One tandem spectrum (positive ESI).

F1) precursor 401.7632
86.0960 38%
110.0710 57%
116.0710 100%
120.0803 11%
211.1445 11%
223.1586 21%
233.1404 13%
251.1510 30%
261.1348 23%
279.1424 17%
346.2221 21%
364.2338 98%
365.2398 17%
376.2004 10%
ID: Low-mass fragments fit 120.0803 C8H10N+, 116.0710 C5H10NO2+, 86.0960 C5H12N+. No confident formula. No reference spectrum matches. Retention time: 2.9 min.

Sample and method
Source given for the study: multiple bacteria species
Instrument: maXis
Sample metadata: extract: methanol; material: bacterial culture; method: polar C18 reverse phase, positive ESI, maXis Q-ToF; strain: Clostridium sp. 7_2_43FAA; medium: fecal culture medium with bile salts; time: 72 h anaerobic incubation
Project: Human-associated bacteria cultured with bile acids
